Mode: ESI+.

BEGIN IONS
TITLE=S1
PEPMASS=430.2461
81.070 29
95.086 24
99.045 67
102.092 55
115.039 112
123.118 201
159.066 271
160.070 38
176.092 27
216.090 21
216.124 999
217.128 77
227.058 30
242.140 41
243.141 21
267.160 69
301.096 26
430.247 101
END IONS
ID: [M+H]+ of C21H35NO8, probably COC(=O)CCC(=O)OCCN1C(C)(C)CC(OC(=O)CCC(=O)OC)CC1(C)C. Retention 3.5 min.
Peak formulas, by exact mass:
  430.247 C21H36NO8+ (precursor)
  267.160 C15H23O4+
  242.140 C12H20NO4+
  216.124 C10H18NO4+
  159.066 C7H11O4+ (piece *CCOC(=O)CCC(=O)OC)
  123.118 C9H15+
  115.039 C5H7O3+ (piece *C(=O)CCC(=O)OC)
  102.092 C5H12NO+
  99.045 C5H7O2+
Chance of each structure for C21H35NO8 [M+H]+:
  COC(=O)CCC(=O)OCCN1C(C)(C)CC(OC(=O)CCC(=O)OC)CC1(C)C, p=0.77
  not listed, p=0.23

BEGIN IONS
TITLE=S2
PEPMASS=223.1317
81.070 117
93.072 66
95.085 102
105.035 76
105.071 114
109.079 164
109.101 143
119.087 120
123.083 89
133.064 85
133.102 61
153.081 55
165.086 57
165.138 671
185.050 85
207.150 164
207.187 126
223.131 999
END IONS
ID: By mass alone: 165.138 C10H17N2+, 109.101 C8H13+, 105.071 C8H9+, 95.085 C7H11+, 81.070 C6H9+. No formula scored well. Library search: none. Retention 3.4 min.

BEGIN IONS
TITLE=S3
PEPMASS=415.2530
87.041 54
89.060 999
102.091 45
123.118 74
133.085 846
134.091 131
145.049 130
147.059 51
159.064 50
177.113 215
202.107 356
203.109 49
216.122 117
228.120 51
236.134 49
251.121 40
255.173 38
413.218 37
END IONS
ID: [M+H]+ of C18H38O10, probably Nonaethylene glycol, OCCOCCOCCOCCOCCOCCOCCOCCOCCO. Retention 3.0 min.
Peak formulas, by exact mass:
  177.113 C8H17O4+ (piece *CCOCCOCCOCCO)
  145.049 C6H9O4+
  133.085 C6H13O3+ (piece *CCOCCOCCO)
  89.060 C4H9O2+ (piece *CCOCCO)
Chance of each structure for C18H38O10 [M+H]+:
  Nonaethylene glycol, OCCOCCOCCOCCOCCOCCOCCOCCOCCO, p=0.83
  not listed, p=0.17

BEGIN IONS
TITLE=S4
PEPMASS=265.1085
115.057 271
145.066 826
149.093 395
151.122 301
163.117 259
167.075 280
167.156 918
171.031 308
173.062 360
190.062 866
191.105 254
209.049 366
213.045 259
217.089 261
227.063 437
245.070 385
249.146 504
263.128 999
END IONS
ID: Ion formula C14H17O5+; adduct and structure open. This scan alone may not settle the call. Retention 3.5 min.

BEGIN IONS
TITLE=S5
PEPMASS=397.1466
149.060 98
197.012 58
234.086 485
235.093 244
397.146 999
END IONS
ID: Tentative composition C17H26NaO9+. Retention 2.5 min.
Peak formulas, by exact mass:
  397.146 C17H26NaO9+ (precursor)
  235.093 C11H16NaO4+
  234.086 C11H15NaO4+•
  149.060 C9H9O2+
Chance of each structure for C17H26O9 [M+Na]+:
  Dihydrosyringin, COc1cc(CCCO)cc(OC)c1OC1OC(CO)C(O)C(O)C1O, p=0.33
  CCC(O)c1cc(OC)c(OC2OC(CO)C(O)C(O)C2O)c(OC)c1, p=0.03
  not listed, p=0.64

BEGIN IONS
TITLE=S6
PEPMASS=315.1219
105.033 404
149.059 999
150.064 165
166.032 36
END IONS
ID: [M+H]+ of C18H18O5; best candidate, uncertain: Diethylene glycol dibenzoate, O=C(OCCOCCOC(=O)c1ccccc1)c1ccccc1. Retention 1.9 min.
Peak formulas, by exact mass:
  149.059 C9H9O2+
  105.033 C7H5O+
Chance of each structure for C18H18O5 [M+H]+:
  Diethylene glycol dibenzoate, O=C(OCCOCCOC(=O)c1ccccc1)c1ccccc1, p=0.69
  not listed, p=0.31

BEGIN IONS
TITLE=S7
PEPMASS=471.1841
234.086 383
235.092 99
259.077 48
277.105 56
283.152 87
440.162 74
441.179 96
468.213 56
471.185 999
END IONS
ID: Ion C20H32NaO11+, likely [M+Na]+ of C20H32O11; structure open. This scan alone may not settle the call. Retention 2.9 min.
Peak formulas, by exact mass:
  471.185 C20H32NaO11+ (precursor)
  283.152 C13H24NaO5+
  277.105 C13H18NaO5+
  234.086 C11H15NaO4+•
Chance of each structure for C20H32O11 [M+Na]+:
  COc1cc(OC(CO)COC2OC(CO)C(O)C(O)C2O)c(OC)cc1CCCO, p=0.21
  COc1cc(CCCO)cc(OC)c1OC(CO)COC1OC(CO)C(O)C(O)C1O (in silico), p=0.14
  not listed, p=0.65

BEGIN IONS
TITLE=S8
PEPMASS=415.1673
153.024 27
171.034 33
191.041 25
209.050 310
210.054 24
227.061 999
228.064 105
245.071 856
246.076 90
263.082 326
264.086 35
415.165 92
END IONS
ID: Candidate ion formulas, none certain: C22H27N2O4S+ (score 0.12, explains 95%). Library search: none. Retention 3.6 min.

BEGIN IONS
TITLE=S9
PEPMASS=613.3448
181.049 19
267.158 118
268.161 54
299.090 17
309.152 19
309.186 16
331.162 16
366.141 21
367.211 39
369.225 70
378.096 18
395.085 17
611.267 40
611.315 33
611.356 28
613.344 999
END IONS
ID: Tentative composition C26H54NaO14+. Another ion of the same compound would help confirm this. Retention 3.4 min.

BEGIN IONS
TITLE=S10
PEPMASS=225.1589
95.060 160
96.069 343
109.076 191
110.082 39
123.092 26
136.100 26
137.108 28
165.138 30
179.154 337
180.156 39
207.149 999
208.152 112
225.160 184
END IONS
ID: [M+H]+ of C12H20N2O2; best candidate, uncertain: 8-(1-methylimidazol-2-yl)octanoic acid, Cn1ccnc1CCCCCCCC(=O)O. Likely class: Fatty Acyls. Retention 2.8 min.
Peak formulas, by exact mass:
  225.160 C12H21N2O2+ (precursor)
  207.149 C12H19N2O+
  179.154 C11H19N2+
  109.076 C6H9N2+
  95.060 C5H7N2+
Chance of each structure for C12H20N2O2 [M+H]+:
  8-(1-methylimidazol-2-yl)octanoic acid, Cn1ccnc1CCCCCCCC(=O)O, p=0.50
  not listed, p=0.50

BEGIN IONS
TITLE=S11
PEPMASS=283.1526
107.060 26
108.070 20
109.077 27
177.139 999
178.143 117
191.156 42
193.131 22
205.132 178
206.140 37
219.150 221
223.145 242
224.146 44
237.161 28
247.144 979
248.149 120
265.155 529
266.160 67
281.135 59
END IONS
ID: Tentative composition C13H24NaO5+. This scan alone may not settle the call. Much of the strong signal is not assigned to this ion. Retention 2.8 min.

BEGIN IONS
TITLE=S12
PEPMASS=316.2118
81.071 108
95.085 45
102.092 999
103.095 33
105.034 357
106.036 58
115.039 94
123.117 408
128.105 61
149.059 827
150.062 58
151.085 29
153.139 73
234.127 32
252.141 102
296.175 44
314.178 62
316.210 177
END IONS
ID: Ion C16H30NO5+, likely [M+H]+ of C16H29NO5; structure open. Likely class: Fatty Acyls. Retention 2.5 min.
Peak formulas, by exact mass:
  316.210 C16H30NO5+ (precursor)
  149.059 C9H9O2+
  123.117 C9H15+
  115.039 C5H7O3+
  105.034 C7H5O+
  102.092 C5H12NO+
  95.085 C7H11+
  81.071 C6H9+
Chance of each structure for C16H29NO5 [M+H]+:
  COC(=O)CCC(=O)OCCN1C(C)(C)CC(O)CC1(C)C, p=0.21
  COC(=O)CCC(=O)OC1CC(C)(C)N(CCO)C(C)(C)C1 (in silico), p=0.06
  not listed, p=0.73

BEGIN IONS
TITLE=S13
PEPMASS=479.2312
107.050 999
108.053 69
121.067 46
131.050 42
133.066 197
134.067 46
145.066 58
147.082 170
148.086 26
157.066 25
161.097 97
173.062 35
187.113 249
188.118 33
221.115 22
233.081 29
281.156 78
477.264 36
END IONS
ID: Tentatively OCC1OC(OC(CCc2ccc(O)cc2)CC(O)CCc2ccc(O)cc2)C(O)C(O)C1O or a related isomer (C25H34O9, [M+H]+). Retention 3.6 min.
Peak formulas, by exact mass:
  281.156 C19H21O2+
  187.113 C13H15O+
  161.097 C11H13O+
  147.082 C10H11O+
  133.066 C9H9O+
  131.050 C9H7O+
  107.050 C7H7O+
Chance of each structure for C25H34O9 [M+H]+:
  OCC1OC(OC(CCc2ccc(O)cc2)CC(O)CCc2ccc(O)cc2)C(O)C(O)C1O, p=0.59
  OCC1OC(OC(CCCCc2ccc(O)c(O)c2)CCc2ccc(O)cc2)C(O)C(O)C1O, p=0.05
  not listed, p=0.36

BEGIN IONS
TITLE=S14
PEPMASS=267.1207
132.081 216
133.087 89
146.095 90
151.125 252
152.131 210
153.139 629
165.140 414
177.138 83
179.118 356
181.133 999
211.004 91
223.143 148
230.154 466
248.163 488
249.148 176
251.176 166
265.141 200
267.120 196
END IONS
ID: By mass alone: 132.081 C9H10N+. No formula scored well. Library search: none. Retention 3.0 min.

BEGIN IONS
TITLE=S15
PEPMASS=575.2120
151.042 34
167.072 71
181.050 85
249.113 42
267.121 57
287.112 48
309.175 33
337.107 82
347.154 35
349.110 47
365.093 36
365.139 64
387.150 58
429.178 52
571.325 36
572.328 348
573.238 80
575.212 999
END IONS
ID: Tentative composition C27H36NaO12+. This scan alone may not settle the call. Retention 3.3 min.

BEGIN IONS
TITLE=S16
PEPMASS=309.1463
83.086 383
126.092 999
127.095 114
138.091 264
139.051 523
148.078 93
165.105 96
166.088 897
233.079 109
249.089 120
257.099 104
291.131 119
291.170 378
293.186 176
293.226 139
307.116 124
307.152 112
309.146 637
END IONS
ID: Ion C15H21N2O5+, likely [M+H]+ of C15H20N2O5; structure open. This scan alone may not settle the call. Retention 3.5 min.
Peak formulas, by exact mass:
  309.146 C15H21N2O5+ (precursor)
  249.089 C12H13N2O4+
  139.051 C6H7N2O2+
  138.091 C8H12NO+
  126.092 C7H12NO+
  83.086 C6H11+

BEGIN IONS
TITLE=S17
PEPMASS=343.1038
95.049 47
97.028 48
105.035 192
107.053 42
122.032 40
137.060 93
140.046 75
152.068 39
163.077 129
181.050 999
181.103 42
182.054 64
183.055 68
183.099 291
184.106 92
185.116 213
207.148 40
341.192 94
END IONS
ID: Tentative composition C15H19O9+. Retention 3.4 min.
Peak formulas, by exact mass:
  181.050 C9H9O4+
  137.060 C8H9O2+
  105.035 C7H5O+
  97.028 C5H5O2+
  95.049 C6H7O+

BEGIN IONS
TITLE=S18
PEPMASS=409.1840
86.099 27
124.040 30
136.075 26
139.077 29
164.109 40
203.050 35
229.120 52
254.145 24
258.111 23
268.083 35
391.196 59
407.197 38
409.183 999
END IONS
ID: Ion formula C19H30NaO8+; adduct and structure open. This scan alone may not settle the call. Retention 2.8 min.

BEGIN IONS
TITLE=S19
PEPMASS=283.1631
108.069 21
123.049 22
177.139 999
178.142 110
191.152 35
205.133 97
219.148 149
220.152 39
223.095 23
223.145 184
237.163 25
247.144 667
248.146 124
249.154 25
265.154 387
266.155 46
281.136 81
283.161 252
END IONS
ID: Candidate ion formulas, none certain: C12H24N2NaO4+ (score 0.18, explains 71%). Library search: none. Retention 2.8 min.

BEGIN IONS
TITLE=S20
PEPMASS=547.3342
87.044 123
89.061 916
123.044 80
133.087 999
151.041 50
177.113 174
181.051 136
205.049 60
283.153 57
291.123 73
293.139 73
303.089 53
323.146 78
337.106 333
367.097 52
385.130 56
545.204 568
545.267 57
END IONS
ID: [M+H]+ of C24H50O13, probably dodecaethylene glycol, OCCOCCOCCOCCOCCOCCOCCOCCOCCOCCOCCOCCO. Retention 3.3 min.
Peak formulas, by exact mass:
  293.139 C16H21O5+
  291.123 C16H19O5+
  283.153 C15H23O5+
  205.049 C11H9O4+
  181.051 C9H9O4+
  177.113 C8H17O4+ (piece *CCOCCOCCOCCO)
  133.087 C6H13O3+ (piece *CCOCCOCCO)
  123.044 C7H7O2+
  89.061 C4H9O2+ (piece *CCOCCO)
  87.044 C4H7O2+
Chance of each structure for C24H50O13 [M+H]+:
  dodecaethylene glycol, OCCOCCOCCOCCOCCOCCOCCOCCOCCOCCOCCOCCO, p=0.74
  not listed, p=0.26

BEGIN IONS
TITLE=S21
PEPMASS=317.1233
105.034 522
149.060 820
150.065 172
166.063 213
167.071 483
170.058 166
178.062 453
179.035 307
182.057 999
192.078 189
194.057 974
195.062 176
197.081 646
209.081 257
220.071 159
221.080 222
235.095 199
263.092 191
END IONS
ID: Ion C14H21O8+, likely [M+H]+ of C14H20O8; structure open. This scan alone may not settle the call. Retention 2.6 min.
Peak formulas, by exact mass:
  263.092 C14H15O5+
  235.095 C13H15O4+
  221.080 C12H13O4+
  209.081 C11H13O4+
  197.081 C10H13O4+
  194.057 C10H10O4+•
  192.078 C11H12O3+•
  182.057 C9H10O4+•
  178.062 C10H10O3+•
  170.058 C8H10O4+•
  167.071 C9H11O3+
  166.063 C9H10O3+•
  149.060 C9H9O2+
  105.034 C7H5O+

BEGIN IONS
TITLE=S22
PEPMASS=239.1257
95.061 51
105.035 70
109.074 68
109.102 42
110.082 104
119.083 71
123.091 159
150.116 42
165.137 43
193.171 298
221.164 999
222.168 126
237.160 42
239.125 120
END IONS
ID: Precursor loses C5H7NO3 to 110.082. By mass alone: 123.091 C7H11N2+, 95.061 C5H7N2+. No formula scored well. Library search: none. Retention 3.1 min.

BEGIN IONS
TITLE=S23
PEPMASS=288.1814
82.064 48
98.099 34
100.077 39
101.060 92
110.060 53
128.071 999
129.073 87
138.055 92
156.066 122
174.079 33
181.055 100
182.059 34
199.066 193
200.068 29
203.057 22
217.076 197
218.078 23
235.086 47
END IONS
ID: Ion C14H26NO5+, likely [M+H]+ of C14H25NO5; structure open. Retention 3.1 min.
Peak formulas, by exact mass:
  156.066 C7H10NO3+
  138.055 C7H8NO2+
  128.071 C6H10NO2+
  110.060 C6H8NO+
  101.060 C5H9O2+
  82.064 C5H8N+
Chance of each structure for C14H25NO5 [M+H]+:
  CC(C)(C)OC(=O)N1CCCC(C(=O)OCCCO)C1 (in silico), p=0.09
  COCCOC(=O)C1CCCN(C(=O)OC(C)(C)C)C1 (in silico), p=0.05
  not listed, p=0.86

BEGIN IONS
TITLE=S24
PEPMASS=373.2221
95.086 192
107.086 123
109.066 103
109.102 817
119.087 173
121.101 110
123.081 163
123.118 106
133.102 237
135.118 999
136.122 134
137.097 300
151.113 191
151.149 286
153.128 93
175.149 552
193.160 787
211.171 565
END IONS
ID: Ion C19H33O7+, likely [M+H]+ of C19H32O7; structure open. Retention 3.6 min.
Peak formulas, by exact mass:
  211.171 C13H23O2+
  193.160 C13H21O+
  175.149 C13H19+
  153.128 C10H17O+
  151.149 C11H19+
  137.097 C9H13O+
  135.118 C10H15+
  133.102 C10H13+
  123.118 C9H15+
  123.081 C8H11O+
  121.101 C9H13+
  119.087 C9H11+
  109.102 C8H13+
  109.066 C7H9O+
  107.086 C8H11+
  95.086 C7H11+
Chance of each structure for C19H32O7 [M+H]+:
  CC1=CC(=O)CC(C)(C)C1CCC(C)OC1OC(CO)C(O)C(O)C1O, p=0.12
  not listed, p=0.88

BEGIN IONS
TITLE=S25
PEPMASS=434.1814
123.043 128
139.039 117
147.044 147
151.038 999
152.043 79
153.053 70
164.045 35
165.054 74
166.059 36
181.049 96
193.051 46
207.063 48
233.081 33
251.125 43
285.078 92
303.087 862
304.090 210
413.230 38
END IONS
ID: Tentative composition C22H28NO8+. Retention 3.0 min.
Peak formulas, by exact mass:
  303.087 C16H15O6+
  285.078 C16H13O5+
  193.051 C10H9O4+
  181.049 C9H9O4+
  165.054 C9H9O3+
  151.038 C8H7O3+
  147.044 C9H7O2+
  139.039 C7H7O3+
  123.043 C7H7O2+

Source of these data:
Species: Homo sapiens
Acquired on: maXis
Method: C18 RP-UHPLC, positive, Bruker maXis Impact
Treatment: before probiotic supplement
Material: rectal swab
Clinical group: pregnant
Project: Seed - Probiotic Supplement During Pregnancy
